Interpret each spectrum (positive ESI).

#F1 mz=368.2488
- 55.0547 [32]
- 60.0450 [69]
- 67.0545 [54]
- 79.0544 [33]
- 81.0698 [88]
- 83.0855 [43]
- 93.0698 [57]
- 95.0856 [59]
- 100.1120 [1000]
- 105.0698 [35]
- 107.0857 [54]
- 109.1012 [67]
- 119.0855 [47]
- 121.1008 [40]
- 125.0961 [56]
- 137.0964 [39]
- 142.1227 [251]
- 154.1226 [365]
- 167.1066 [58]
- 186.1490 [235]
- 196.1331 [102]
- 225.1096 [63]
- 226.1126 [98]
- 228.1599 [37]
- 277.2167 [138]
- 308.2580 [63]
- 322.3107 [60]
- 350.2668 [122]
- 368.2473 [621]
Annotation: Small ions: 154.1226 C9H16NO+, 142.1227 C8H16NO+, 125.0961 C8H13O+, 109.1012 C8H13+, 107.0857 C8H11+, 100.1120 C6H14N+, 95.0856 C7H11+, 93.0698 C7H9+, 81.0698 C6H9+, 67.0545 C5H7+. No formula scored well. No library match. Retention 6.5 min.

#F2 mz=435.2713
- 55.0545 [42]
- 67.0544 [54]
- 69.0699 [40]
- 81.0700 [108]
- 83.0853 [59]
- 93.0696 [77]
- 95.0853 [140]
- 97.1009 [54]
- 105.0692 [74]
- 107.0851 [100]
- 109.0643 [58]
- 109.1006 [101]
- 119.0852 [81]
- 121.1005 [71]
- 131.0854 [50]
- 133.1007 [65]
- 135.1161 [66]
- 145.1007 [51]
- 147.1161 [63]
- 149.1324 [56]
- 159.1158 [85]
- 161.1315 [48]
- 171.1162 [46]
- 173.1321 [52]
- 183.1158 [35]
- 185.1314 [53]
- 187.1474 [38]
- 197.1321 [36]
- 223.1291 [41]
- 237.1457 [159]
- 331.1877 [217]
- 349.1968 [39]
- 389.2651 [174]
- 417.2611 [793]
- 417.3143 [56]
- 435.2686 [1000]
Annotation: Neutral losses: H2O to 417.2611, CH2O2 to 389.2651. Tentative formulas, best first: C23H40NaO6+ 0.52. Top candidate: [M+Na]+ of C23H40O6. Assuming C23H40NaO6+: fragments: 417.2611 C23H38NaO5+, 389.2651 C22H38NaO4+, 331.1877 C18H28NaO4+, 237.1457 C12H22NaO3+, 197.1321 C15H17+, 187.1474 C14H19+, 183.1158 C14H15+, 173.1321 C13H17+, 171.1162 C13H15+, 161.1315 C12H17+, 159.1158 C12H15+, 149.1324 C11H17+, 145.1007 C11H13+, 131.0854 C10H11+, 119.0852 C9H11+, 109.1006 C8H13+, 109.0643 C7H9O+, 107.0851 C8H11+, 105.0692 C8H9+, 97.1009 C7H13+, 95.0853 C7H11+, 93.0696 C7H9+, 83.0853 C6H11+, 81.0700 C6H9+, 69.0699 C5H9+, 67.0544 C5H7+, 55.0545 C4H7+. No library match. Retention 6.9 min.

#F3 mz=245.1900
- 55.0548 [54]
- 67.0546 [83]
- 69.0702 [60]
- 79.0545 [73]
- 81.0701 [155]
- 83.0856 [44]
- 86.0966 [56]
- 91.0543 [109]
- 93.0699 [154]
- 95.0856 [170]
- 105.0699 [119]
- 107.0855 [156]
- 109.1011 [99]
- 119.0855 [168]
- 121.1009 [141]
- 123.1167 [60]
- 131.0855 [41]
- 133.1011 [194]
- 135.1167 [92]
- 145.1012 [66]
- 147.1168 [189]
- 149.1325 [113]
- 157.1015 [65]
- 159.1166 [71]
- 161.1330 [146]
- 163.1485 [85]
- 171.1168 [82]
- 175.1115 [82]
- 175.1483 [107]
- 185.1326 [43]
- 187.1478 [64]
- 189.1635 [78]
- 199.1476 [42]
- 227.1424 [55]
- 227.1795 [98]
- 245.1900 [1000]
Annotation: Neutral losses: H2O to 227.1795, C2H6O to 199.1476. Small ions: 171.1168 C13H15+, 163.1485 C12H19+, 159.1166 C12H15+, 157.1015 C12H13+, 149.1325 C11H17+, 145.1012 C11H13+, 131.0855 C10H11+, 123.1167 C9H15+, 119.0855 C9H11+, 109.1011 C8H13+, 107.0855 C8H11+, 105.0699 C8H9+, 95.0856 C7H11+, 93.0699 C7H9+, 91.0543 C7H7+, 83.0856 C6H11+, 81.0701 C6H9+, 79.0545 C6H7+, 69.0702 C5H9+, 67.0546 C5H7+. No formula scored well. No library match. Retention 6.9 min.

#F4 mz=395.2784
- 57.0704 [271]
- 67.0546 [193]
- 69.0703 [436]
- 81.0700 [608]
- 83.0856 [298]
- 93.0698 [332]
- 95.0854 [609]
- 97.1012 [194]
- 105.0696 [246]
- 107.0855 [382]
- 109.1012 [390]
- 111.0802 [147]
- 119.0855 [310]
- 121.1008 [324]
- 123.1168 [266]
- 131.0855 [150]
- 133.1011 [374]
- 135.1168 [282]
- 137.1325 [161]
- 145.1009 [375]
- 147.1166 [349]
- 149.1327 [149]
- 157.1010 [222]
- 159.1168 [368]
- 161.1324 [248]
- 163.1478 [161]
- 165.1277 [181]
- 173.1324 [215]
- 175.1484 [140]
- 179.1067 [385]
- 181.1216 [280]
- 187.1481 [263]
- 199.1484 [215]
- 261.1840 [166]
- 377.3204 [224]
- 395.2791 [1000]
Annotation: Ion formula probably C23H39O5+. (p = 0.55). Retention 6.9 min.
Peaks:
m/z 395.2791 C23H39O5+ precursor
m/z 261.1840 C17H25O2+
m/z 199.1484 C15H19+
m/z 187.1481 C14H19+
m/z 181.1216 C11H17O2+
m/z 179.1067 C11H15O2+
m/z 175.1484 C13H19+
m/z 173.1324 C13H17+
m/z 165.1277 C11H17O+
m/z 163.1478 C12H19+
m/z 161.1324 C12H17+
m/z 159.1168 C12H15+
m/z 157.1010 C12H13+
m/z 149.1327 C11H17+
m/z 145.1009 C11H13+
m/z 137.1325 C10H17+
m/z 131.0855 C10H11+
m/z 123.1168 C9H15+
m/z 119.0855 C9H11+
m/z 111.0802 C7H11O+
m/z 109.1012 C8H13+
m/z 107.0855 C8H11+
m/z 105.0696 C8H9+
m/z 97.1012 C7H13+
m/z 95.0854 C7H11+
m/z 93.0698 C7H9+
m/z 83.0856 C6H11+
m/z 81.0700 C6H9+
m/z 69.0703 C5H9+
m/z 67.0546 C5H7+
m/z 57.0704 C4H9+

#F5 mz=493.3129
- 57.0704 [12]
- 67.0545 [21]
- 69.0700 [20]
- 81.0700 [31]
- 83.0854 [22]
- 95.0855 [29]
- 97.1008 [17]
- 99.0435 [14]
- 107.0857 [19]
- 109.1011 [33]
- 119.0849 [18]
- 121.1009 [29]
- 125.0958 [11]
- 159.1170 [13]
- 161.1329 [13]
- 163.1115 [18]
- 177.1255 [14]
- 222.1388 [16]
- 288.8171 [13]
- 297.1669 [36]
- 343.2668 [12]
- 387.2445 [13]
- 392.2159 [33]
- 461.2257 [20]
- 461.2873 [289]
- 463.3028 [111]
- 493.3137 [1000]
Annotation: Neutral losses: CH2O to 463.3028, CH4O to 461.2873. Small ions: 163.1115 C11H15O+, 109.1011 C8H13+, 107.0857 C8H11+, 97.1008 C7H13+, 95.0855 C7H11+, 83.0854 C6H11+, 81.0700 C6H9+, 69.0700 C5H9+, 67.0545 C5H7+. Tentative formulas, best first: C26H46NaO7+ 0.11. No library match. Retention 7.0 min.

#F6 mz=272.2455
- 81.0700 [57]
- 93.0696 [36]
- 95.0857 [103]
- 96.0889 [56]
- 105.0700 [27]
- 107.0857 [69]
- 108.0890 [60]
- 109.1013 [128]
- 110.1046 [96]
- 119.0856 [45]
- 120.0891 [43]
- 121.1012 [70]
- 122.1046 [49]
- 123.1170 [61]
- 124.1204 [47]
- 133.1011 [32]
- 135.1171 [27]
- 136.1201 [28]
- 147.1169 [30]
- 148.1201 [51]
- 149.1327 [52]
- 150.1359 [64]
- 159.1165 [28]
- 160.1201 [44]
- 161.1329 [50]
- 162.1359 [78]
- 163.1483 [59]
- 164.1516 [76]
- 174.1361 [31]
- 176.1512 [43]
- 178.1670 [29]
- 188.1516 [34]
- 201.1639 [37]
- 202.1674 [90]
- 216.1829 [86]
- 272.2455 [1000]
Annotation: Neutral losses: C4H8 to 216.1829. No formula scored well. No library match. Retention 7.2 min.

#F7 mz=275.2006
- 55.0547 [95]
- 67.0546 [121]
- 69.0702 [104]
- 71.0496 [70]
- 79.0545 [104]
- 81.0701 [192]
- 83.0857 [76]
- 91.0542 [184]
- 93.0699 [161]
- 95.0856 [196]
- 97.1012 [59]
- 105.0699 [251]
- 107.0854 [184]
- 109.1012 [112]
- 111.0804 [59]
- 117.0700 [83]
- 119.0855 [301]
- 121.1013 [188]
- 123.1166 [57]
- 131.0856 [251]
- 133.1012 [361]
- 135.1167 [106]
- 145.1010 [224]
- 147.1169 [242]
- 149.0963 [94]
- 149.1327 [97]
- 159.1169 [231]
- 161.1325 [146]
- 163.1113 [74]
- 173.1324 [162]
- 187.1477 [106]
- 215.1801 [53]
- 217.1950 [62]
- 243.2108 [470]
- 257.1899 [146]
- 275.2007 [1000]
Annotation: The ion is C18H27O2+. Likely class: Fatty Acyls. (p = 1.00). Retention 7.3 min.
Peaks:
m/z 275.2007 C18H27O2+ precursor
m/z 257.1899 C18H25O+ loss of H2O
m/z 217.1950 C16H25+ loss of C2H2O2
m/z 215.1801 C16H23+ loss of C2H4O2
m/z 187.1477 C14H19+ loss of C4H8O2
m/z 173.1324 C13H17+
m/z 163.1113 C11H15O+
m/z 161.1325 C12H17+
m/z 159.1169 C12H15+
m/z 149.1327 C11H17+
m/z 149.0963 C10H13O+
m/z 145.1010 C11H13+
m/z 131.0856 C10H11+
m/z 123.1166 C9H15+
m/z 119.0855 C9H11+
m/z 117.0700 C9H9+
m/z 111.0804 C7H11O+
m/z 109.1012 C8H13+
m/z 107.0854 C8H11+
m/z 105.0699 C8H9+
m/z 97.1012 C7H13+
m/z 95.0856 C7H11+
m/z 93.0699 C7H9+
m/z 91.0542 C7H7+
m/z 83.0857 C6H11+
m/z 81.0701 C6H9+
m/z 79.0545 C6H7+
m/z 71.0496 C4H7O+
m/z 69.0702 C5H9+
m/z 67.0546 C5H7+
m/z 55.0547 C4H7+

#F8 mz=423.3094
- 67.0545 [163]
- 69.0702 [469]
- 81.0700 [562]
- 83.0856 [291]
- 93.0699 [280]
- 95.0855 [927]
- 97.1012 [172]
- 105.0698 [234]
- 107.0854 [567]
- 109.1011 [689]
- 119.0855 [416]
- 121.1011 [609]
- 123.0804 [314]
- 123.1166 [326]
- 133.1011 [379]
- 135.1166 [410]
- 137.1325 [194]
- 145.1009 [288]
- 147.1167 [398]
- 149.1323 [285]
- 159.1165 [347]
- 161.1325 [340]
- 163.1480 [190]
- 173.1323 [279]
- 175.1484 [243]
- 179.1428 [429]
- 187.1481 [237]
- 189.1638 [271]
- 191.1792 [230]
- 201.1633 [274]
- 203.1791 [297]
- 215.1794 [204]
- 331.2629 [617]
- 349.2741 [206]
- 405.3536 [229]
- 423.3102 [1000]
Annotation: Ion C25H43O5+, likely [M+H]+ of C25H42O5; structure open. This scan alone may not settle the call. (p = 0.77). Retention 7.5 min.
Peaks:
m/z 423.3102 C25H43O5+ precursor
m/z 349.2741 C22H37O3+ loss of C3H6O2
m/z 331.2629 C22H35O2+ loss of C3H8O3
m/z 215.1794 C16H23+
m/z 203.1791 C15H23+
m/z 201.1633 C15H21+
m/z 191.1792 C14H23+
m/z 189.1638 C14H21+
m/z 187.1481 C14H19+
m/z 179.1428 C12H19O+
m/z 175.1484 C13H19+
m/z 173.1323 C13H17+
m/z 163.1480 C12H19+
m/z 161.1325 C12H17+
m/z 159.1165 C12H15+
m/z 149.1323 C11H17+
m/z 145.1009 C11H13+
m/z 137.1325 C10H17+
m/z 123.1166 C9H15+
m/z 123.0804 C8H11O+
m/z 119.0855 C9H11+
m/z 109.1011 C8H13+
m/z 107.0854 C8H11+
m/z 105.0698 C8H9+
m/z 97.1012 C7H13+
m/z 95.0855 C7H11+
m/z 93.0699 C7H9+
m/z 83.0856 C6H11+
m/z 81.0700 C6H9+
m/z 69.0702 C5H9+
m/z 67.0545 C5H7+
Candidates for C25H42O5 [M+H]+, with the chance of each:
CCCCCc1oc(C=CCCCCCCCCC(=O)OCC(O)CO)c(C)c1C (in silico) (0.13)
something else (0.87)

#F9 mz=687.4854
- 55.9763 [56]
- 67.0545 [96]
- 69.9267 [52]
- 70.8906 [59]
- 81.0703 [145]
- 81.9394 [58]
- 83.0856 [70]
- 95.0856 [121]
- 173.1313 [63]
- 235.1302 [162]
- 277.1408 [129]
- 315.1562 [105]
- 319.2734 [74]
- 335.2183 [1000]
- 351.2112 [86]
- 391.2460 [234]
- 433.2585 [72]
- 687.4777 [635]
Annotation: Small ions: 95.0856 C7H11+, 83.0856 C6H11+, 81.0703 C6H9+, 67.0545 C5H7+. No formula scored well. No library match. Retention 8.2 min.

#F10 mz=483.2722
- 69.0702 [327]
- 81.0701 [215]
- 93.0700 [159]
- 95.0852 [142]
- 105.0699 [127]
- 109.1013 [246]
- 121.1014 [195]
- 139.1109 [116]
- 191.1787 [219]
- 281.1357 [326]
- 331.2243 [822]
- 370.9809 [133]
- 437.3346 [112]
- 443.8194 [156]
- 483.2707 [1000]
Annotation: Ion formula probably C27H40NaO6+. Another ion of the same compound would help confirm this. (p = 0.62). Retention 8.3 min.
Peaks:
m/z 483.2707 C27H40NaO6+ precursor
m/z 331.2243 C19H32NaO3+
m/z 281.1357 C13H22NaO5+
m/z 191.1787 C14H23+
m/z 139.1109 C9H15O+
m/z 109.1013 C8H13+
m/z 105.0699 C8H9+
m/z 95.0852 C7H11+
m/z 93.0700 C7H9+
m/z 81.0701 C6H9+
m/z 69.0702 C5H9+

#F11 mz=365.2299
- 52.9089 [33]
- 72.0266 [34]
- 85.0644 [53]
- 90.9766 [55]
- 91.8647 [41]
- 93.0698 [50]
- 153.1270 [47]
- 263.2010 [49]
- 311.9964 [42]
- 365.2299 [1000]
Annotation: Ion formula probably C19H34NaO5+. Another ion of the same compound would help confirm this. Retention 9.1 min.

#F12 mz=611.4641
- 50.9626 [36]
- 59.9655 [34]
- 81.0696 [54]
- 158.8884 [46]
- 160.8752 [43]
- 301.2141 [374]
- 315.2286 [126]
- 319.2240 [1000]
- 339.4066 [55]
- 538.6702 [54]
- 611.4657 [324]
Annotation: Ion C37H64NaO5+, likely [M+Na]+ of C37H64O5; structure open. (p = 0.82). Retention 9.6 min.
Peaks:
m/z 611.4657 C37H64NaO5+ precursor
m/z 319.2240 C18H32NaO3+
m/z 315.2286 C19H32NaO2+
m/z 301.2141 C18H30NaO2+
m/z 81.0696 C6H9+

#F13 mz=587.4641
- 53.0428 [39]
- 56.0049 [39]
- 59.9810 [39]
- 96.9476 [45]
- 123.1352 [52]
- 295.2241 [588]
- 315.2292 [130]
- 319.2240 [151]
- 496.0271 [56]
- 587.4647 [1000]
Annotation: Tentative formulas, best first: C35H64NaO5+ 0.10. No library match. Retention 9.8 min.

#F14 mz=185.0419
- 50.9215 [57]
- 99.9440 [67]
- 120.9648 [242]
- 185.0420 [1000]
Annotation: Ion formula probably C12H9S+. Retention 11.9 min.

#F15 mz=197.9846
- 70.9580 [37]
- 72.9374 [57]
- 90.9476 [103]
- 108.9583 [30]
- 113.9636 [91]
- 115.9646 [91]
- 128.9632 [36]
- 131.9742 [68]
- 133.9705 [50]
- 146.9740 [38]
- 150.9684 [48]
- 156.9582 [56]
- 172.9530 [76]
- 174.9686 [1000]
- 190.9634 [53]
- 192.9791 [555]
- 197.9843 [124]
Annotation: Likely inorganic or metal-containing ion. (p = 0.80). Retention 12.1 min.

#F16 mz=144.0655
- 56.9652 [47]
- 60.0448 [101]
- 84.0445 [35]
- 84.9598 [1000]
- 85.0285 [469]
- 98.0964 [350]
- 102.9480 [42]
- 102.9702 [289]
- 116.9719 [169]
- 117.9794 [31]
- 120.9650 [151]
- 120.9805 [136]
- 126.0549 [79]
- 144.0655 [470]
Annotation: The ion is C6H10NO3+. This scan alone may not settle the call. Much of the strong signal is not assigned to this ion. Retention 12.2 min.

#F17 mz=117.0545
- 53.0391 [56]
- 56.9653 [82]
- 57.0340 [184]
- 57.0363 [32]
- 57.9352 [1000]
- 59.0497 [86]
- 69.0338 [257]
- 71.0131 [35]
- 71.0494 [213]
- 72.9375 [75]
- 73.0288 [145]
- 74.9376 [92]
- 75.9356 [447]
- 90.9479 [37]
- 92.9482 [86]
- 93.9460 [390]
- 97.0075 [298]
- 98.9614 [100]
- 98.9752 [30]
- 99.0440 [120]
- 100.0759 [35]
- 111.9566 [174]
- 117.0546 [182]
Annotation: Ion C5H9O3+, likely [M+H]+ of C5H8O3; structure open. Retention 12.2 min.

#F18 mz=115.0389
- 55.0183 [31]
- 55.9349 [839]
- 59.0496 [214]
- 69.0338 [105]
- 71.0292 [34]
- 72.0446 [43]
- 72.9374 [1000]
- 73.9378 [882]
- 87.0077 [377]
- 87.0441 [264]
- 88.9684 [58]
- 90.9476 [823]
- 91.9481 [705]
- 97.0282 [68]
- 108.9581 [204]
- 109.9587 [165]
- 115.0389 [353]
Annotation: Ion formula probably C5H7O3+. This spectrum alone may not be enough to confirm it. Much of the strong signal is not assigned to this ion. Retention 12.3 min.

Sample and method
Source given for the study: environmental samples
Mass spectrometer: Q Exactive
Method: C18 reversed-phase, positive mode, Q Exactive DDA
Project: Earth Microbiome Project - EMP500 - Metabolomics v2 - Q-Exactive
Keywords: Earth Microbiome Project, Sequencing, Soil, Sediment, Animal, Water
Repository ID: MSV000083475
